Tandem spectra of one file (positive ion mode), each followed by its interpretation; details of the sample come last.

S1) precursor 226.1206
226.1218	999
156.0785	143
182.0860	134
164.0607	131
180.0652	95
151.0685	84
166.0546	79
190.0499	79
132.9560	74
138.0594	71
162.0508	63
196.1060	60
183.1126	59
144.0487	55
Ion formula probably C15H16NO+. A better scan would help confirm this. Retention time: 2.2 min.

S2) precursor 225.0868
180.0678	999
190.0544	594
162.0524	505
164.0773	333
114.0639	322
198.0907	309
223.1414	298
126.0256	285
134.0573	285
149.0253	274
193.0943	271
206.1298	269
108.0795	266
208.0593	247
Ion formula probably C10H13N2O4+. Much of the strong signal is not assigned to this ion. Retention time: 2.3 min.

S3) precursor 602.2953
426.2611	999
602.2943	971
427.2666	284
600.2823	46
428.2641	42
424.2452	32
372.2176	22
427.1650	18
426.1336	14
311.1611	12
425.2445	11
Losses from the precursor: C6H8O6 to 426.2611. Formula candidates: C32H44NO10+ (100% of fragment height). Retention time: 3.2 min.

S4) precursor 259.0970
123.0447	999	C7H7O2+
149.0589	414	C9H9O2+
224.0717	177
199.0750	171	C13H11O2+
200.0742	131
213.0938	127
121.0636	113	C8H9O+
211.0220	108
124.0482	107
136.0785	107
95.0516	99
129.1028	95
134.9996	95
198.0560	91
Likely formula C15H14O4 ([M+H]+, ion C15H15O4+). Retention time: 3.3 min.

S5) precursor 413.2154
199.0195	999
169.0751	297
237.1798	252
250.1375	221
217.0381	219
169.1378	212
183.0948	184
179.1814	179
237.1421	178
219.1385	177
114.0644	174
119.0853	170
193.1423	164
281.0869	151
Fragments with one fitting formula: 114.0644 C4H8N3O+. Retention time: 3.4 min.

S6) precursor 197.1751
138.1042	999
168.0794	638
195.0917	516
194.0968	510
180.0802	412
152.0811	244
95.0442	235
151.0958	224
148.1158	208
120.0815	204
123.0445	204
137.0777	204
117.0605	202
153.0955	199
No annotation. Retention time: 3.5 min.

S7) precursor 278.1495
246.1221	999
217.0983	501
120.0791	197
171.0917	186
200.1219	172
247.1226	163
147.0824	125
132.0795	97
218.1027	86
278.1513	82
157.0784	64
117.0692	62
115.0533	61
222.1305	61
Losses from the precursor: CH4O to 246.1221. Formula candidates: C14H20N3O3+ (75% of fragment height). Retention time: 3.5 min.

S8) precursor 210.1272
210.1272	999	C15H16N+ (precursor)
169.0885	158
168.0817	157	C12H10N+
194.0963	63	C14H12N+
182.1004	44
195.0937	38
167.0703	33
186.0813	33
107.0810	32
150.0897	28
141.0698	27	C11H9+
170.0966	24	C12H12N+
112.1096	22
168.0403	21
Likely formula C15H15N ([M+H]+, ion C15H16N+). Retention time: 3.7 min.
Ranked candidates for C15H15N [M+H]+: 0.28 Centanafadine, c1ccc2cc(C34CNCC3C4)ccc2c1; 0.72 not listed

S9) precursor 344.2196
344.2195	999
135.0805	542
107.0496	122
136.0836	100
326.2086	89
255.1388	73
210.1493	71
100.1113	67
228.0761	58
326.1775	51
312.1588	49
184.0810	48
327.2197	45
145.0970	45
Losses from the precursor: H2O to 326.2086. Fragments with one fitting formula: 100.1113 C6H14N+. Formula candidates: C16H30N3O5+ (76% of fragment height). Retention time: 4.4 min.

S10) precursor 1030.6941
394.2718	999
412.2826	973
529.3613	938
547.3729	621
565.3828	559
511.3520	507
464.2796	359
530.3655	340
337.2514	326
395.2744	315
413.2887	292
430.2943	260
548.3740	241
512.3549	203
Ion formula probably C56H96N5O12+. Another ion of the same compound would help confirm this. Retention time: 4.8 min.

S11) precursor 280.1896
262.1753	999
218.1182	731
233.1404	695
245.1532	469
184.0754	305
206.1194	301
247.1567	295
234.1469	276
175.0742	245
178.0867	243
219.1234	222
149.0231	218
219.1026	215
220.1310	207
Losses from the precursor: H2O + NH3 to 245.1532, C2H6O to 234.1469. Retention time: 5.4 min.

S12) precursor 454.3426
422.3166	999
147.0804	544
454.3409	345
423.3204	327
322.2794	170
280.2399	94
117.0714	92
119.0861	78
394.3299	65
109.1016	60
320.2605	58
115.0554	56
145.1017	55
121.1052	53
Losses from the precursor: CH4O to 422.3166. Fragments with one fitting formula: 109.1016 C8H13+. Retention time: 6.7 min.

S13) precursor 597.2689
597.2722	999	C31H42NaO10+ (precursor)
553.2769	457	C30H42NaO8+
565.2384	300	C30H38NaO9+
566.2425	205
554.2840	180
521.2465	163
317.2073	112
504.2527	100
503.2513	90
301.1466	90	C11H25O9+
301.1268	81
547.2241	79
505.2304	76
555.2805	76
Ion formula probably C31H42NaO10+. A better scan would help confirm this. Retention time: 7.1 min.

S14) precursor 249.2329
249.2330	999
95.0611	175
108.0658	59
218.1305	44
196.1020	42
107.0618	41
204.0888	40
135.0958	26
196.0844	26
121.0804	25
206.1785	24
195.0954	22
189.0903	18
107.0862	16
Fragments with one fitting formula: 107.0862 C8H11+, 95.0611 C5H7N2+. Retention time: 7.4 min.

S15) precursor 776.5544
184.0727	999	C5H15NO4P+
146.9817	350
164.0098	240	C4H7NO4P+
597.4835	199
733.5172	142	C43H74O7P+
721.4748	123
185.0789	107
575.5100	87
120.9662	84
776.5609	81	C45H79NO7P+ (precursor)
613.5396	79
635.5388	68	C43H71O3+
734.5229	64
731.5029	56	C43H72O7P+
Ion formula probably C45H79NO7P+. Retention time: 9.1 min.

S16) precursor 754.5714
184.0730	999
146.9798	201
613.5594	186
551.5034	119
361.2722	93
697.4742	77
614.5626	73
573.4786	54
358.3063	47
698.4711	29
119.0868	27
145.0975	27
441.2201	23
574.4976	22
Formula candidates: C41H82NNaO7P+ (89% of fragment height). Retention time: 9.3 min.

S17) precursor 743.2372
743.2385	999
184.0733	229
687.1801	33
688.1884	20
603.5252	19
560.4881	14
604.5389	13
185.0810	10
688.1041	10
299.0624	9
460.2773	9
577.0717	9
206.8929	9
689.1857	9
Losses from the precursor: C4H8 to 687.1801. Formula candidates: C33H43O19+ (63% of fragment height). Retention time: 9.4 min.

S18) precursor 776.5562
184.0737	999
146.9801	419
164.0103	369	C4H7NO4P+
597.4887	360
776.5537	267	C45H79NO7P+ (precursor)
733.5165	257	C43H74O7P+
734.5283	219
721.4815	218
613.5573	210	C41H73O3+
158.9624	198
120.9663	188
721.4488	134
635.5397	120	C43H71O3+
145.9824	119
Ion formula probably C45H79NO7P+. Retention time: 9.7 min.

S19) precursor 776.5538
184.0714	999	C5H15NO4P+
146.9830	433	C4H4O4P+
164.0069	431
597.4911	289
733.5061	228
776.5496	221	C45H79NO7P+ (precursor)
120.9638	189
613.5561	176	C41H73O3+
734.5016	128
635.5278	114
185.0804	114	C9H13O4+
597.4476	103
97.0990	101
734.5471	89	C43H77NO6P+
Ion formula probably C45H79NO7P+. Another ion of the same compound would help confirm this. Retention time: 12.1 min.

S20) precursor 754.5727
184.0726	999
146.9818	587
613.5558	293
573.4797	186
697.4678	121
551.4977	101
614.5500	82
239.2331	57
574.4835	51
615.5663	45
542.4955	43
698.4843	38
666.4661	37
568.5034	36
Losses from the precursor: C2H8NO4P to 613.5558, C8H13NO5 to 551.4977. Retention time: 12.2 min.

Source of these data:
Source given for the study: animalia
Instrument: maXis
Preparation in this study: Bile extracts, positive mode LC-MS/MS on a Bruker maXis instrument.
Sample metadata: method: positive mode LC-MS/MS, maXis; material: bile
Title: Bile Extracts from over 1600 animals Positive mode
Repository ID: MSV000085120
